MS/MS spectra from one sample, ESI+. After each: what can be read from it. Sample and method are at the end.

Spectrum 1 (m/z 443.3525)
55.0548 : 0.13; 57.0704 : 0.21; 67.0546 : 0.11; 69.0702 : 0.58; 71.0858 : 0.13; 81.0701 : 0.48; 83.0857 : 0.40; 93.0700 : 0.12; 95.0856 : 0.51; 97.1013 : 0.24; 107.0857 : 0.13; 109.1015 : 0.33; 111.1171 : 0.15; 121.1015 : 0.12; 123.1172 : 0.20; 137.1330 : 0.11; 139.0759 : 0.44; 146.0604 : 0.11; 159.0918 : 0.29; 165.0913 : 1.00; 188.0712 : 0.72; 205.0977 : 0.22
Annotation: Ion formula C29H47O3+; adduct and structure open. A better scan would help confirm this. (p = 0.98). Observed at 5.6 min.
Peaks:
- 55.0548 C4H7+
- 57.0704 C4H9+
- 67.0546 C5H7+
- 69.0702 C5H9+
- 71.0858 C5H11+
- 81.0701 C6H9+
- 83.0857 C6H11+
- 93.0700 C7H9+
- 95.0856 C7H11+
- 97.1013 C7H13+
- 107.0857 C8H11+
- 109.1015 C8H13+
- 111.1171 C8H15+
- 121.1015 C9H13+
- 123.1172 C9H15+
- 137.1330 C10H17+
- 139.0759 C8H11O2+
- 165.0913 C10H13O2+

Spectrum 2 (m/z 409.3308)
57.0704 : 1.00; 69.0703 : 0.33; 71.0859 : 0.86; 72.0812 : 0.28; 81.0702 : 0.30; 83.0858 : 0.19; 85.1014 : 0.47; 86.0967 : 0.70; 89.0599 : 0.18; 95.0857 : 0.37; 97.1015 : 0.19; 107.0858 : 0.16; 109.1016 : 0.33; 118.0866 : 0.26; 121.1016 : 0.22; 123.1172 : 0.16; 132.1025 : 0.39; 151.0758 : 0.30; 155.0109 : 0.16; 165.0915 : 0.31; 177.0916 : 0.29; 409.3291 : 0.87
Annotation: By mass alone: 132.1025 C6H14NO2+, 123.1172 C9H15+, 121.1016 C9H13+, 118.0866 C5H12NO2+, 109.1016 C8H13+, 107.0858 C8H11+, 97.1015 C7H13+, 95.0857 C7H11+, 89.0599 C4H9O2+, 86.0967 C5H12N+, 85.1014 C6H13+, 83.0858 C6H11+, 81.0702 C6H9+, 72.0812 C4H10N+, 71.0859 C5H11+, 69.0703 C5H9+, 57.0704 C4H9+. Commonly read as 89.0599 (polyethylene glycol unit), 86.0967 (leucine or isoleucine immonium), though other structures fit. Formula: undetermined. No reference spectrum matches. Observed at 5.8 min.

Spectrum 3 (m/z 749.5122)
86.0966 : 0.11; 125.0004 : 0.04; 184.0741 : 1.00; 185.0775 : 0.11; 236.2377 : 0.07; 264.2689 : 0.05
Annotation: By mass alone: 86.0966 C5H12N+. Tentative formulas, best first: C45H69N2O7+ 0.22. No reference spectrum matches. Observed at 5.9 min.

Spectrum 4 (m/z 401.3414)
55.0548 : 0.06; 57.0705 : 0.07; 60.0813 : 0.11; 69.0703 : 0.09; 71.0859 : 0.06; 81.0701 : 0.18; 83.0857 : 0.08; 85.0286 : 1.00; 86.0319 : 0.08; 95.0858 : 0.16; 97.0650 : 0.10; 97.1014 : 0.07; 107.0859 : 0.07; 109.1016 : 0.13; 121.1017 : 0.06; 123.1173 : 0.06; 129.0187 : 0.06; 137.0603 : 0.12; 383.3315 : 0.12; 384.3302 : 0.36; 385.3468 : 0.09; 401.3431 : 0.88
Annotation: Likely formula C27H44O2 ([M+H]+, ion C27H45O2+). Class: Steroids and steroid derivatives. (p = 0.84). Observed at 5.9 min.
Peaks:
- 55.0548 C4H7+
- 57.0705 C4H9+
- 69.0703 C5H9+
- 71.0859 C5H11+
- 81.0701 C6H9+
- 83.0857 C6H11+
- 85.0286 C4H5O2+
- 95.0858 C7H11+
- 97.0650 C6H9O+
- 97.1014 C7H13+
- 107.0859 C8H11+
- 109.1016 C8H13+
- 121.1017 C9H13+
- 123.1173 C9H15+
- 137.0603 C8H9O2+
- 383.3315 C27H43O+ (loss of H2O)
- 401.3431 C27H45O2+ precursor
Structure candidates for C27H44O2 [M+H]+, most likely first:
- 7-Oxocholesterol, CC(C)CCCC(C)C1CCC2C3C(=O)C=C4CC(O)CCC4(C)C3CCC12C (0.18)
- C=C1CC(O)C(O)CC1=CC=C1CCCC2(C)C1CCC2C(C)CCCC(C)C (0.09)
- CC(C)CCCC(C)C1CCC2C3CCC4CC(=O)C(=O)CC4(C)C3CCC12C (0.05)
- CC(C)CCCC(C)C1CCC2C3C(=O)C=C4CCCC(O)C4(C)C3CCC12C (0.04)
- CC(C)CCCC(C)C1CCC2C3CC(=O)C4=CC(O)CCC4(C)C3CCC12C (in silico) (0.03)
- none of these (0.61)

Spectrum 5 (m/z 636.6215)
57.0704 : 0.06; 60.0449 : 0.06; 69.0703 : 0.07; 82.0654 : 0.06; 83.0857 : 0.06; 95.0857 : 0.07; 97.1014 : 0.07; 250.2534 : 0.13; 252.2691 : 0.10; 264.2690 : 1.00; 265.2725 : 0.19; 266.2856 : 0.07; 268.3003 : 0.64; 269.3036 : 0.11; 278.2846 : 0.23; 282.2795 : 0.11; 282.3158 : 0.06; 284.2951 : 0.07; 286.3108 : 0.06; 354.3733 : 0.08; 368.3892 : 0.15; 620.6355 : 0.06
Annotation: By mass alone: 97.1014 C7H13+, 95.0857 C7H11+, 83.0857 C6H11+, 82.0654 C5H8N+, 69.0703 C5H9+, 60.0449 C2H6NO+, 57.0704 C4H9+. Formula: undetermined. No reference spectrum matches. Observed at 6.6 min.

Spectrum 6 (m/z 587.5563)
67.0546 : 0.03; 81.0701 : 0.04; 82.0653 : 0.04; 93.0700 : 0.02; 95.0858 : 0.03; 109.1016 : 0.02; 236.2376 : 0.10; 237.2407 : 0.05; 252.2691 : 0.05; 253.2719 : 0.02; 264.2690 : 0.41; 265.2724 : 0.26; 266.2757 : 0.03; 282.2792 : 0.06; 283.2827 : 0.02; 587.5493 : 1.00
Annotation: By mass alone: 95.0858 C7H11+, 82.0653 C5H8N+, 81.0701 C6H9+, 67.0546 C5H7+. Formula: undetermined. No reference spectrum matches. Observed at 6.8 min.

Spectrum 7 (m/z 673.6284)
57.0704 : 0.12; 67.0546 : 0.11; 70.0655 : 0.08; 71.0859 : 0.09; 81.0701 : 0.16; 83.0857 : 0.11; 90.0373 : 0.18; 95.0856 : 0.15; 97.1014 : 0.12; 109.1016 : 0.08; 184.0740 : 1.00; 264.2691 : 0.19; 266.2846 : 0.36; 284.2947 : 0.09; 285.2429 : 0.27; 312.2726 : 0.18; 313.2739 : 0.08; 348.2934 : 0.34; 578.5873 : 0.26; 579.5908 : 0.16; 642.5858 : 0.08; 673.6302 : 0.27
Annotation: By mass alone: 109.1016 C8H13+, 97.1014 C7H13+, 95.0856 C7H11+, 83.0857 C6H11+, 81.0701 C6H9+, 71.0859 C5H11+, 70.0655 C4H8N+, 67.0546 C5H7+, 57.0704 C4H9+. Formula: undetermined. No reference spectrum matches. Observed at 7.2 min.

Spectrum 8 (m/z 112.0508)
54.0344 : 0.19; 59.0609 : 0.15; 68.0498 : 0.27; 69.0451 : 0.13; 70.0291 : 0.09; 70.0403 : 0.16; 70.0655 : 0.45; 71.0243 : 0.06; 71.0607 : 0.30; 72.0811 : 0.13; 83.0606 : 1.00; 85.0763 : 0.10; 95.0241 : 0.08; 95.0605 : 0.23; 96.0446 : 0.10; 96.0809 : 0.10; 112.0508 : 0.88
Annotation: Likely formula C4H5N3O ([M+H]+, ion C4H6N3O+). Observed at 7.2 min.

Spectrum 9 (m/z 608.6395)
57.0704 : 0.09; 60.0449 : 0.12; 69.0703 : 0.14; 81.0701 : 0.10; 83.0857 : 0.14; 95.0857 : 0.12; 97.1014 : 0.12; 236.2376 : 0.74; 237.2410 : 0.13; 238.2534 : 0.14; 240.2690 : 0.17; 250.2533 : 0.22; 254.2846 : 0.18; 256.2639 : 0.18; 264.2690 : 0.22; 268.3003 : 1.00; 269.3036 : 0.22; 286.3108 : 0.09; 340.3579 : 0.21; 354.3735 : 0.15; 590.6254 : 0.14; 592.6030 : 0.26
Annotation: By mass alone: 97.1014 C7H13+, 95.0857 C7H11+, 83.0857 C6H11+, 81.0701 C6H9+, 69.0703 C5H9+, 60.0449 C2H6NO+, 57.0704 C4H9+. Formula: undetermined. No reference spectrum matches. Observed at 7.5 min.

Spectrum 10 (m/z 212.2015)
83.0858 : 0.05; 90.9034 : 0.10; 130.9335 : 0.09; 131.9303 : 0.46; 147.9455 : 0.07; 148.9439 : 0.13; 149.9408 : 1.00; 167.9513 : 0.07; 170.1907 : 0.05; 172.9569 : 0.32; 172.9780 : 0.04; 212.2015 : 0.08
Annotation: Best ion formula, uncertain: C13H26NO+. Much of the strong signal is not assigned to this ion. Observed at 7.7 min.

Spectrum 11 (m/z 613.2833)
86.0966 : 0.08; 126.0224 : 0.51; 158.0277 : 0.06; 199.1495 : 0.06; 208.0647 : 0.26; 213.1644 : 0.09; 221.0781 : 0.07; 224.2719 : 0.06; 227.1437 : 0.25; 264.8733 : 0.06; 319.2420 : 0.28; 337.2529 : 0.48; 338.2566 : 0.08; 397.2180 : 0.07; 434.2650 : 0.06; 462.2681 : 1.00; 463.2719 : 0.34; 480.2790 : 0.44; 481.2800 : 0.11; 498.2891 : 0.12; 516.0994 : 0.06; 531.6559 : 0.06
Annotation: Ion formula C26H49N2O10S2+; adduct and structure open. (p = 0.99). Observed at 7.8 min.
Peaks:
- 86.0966 C5H12N+
- 126.0224 C2H8NO3S+
- 158.0277 C6H8NO2S+
- 199.1495 C15H19+
- 208.0647 C7H14NO4S+
- 213.1644 C16H21+
- 227.1437 C16H19O+

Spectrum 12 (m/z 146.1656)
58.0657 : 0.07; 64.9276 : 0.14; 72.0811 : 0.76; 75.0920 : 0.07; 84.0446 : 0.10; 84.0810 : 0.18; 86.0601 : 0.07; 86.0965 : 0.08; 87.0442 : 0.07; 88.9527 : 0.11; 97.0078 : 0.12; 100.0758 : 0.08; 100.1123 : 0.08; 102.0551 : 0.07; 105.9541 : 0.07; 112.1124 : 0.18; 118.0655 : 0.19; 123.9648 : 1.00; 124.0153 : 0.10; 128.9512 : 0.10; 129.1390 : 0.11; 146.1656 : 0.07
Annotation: [M+H]+ of C7H19N3; best candidate, uncertain: spermidine, NCCCCNCCCN. Much of the strong signal is not assigned to this ion. Observed at 8.1 min.

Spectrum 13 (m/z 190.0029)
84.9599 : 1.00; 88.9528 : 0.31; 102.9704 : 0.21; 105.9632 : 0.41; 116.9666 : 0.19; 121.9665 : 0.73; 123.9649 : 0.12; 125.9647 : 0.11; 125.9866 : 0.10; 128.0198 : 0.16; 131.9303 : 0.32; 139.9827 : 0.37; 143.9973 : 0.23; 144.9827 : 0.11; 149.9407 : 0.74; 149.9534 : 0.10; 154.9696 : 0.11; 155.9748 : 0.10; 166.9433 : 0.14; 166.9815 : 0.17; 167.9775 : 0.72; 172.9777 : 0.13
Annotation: Reads as inorganic or metal-containing ion. (p = 0.80). Observed at 8.5 min.

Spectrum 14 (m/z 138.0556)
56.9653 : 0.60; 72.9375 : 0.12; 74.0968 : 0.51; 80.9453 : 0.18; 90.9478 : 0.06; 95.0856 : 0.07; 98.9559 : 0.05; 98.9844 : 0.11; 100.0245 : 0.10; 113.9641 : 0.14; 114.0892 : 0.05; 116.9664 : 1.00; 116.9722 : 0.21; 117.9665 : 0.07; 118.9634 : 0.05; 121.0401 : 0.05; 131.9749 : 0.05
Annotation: Best ion formula, uncertain: C7H8NO2+. May be an in-source fragment. Much of the strong signal is not assigned to this ion. Observed at 9.0 min.

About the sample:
Organism: Mus musculus
Instrument: Q Exactive
This injection: material: feces
Dataset: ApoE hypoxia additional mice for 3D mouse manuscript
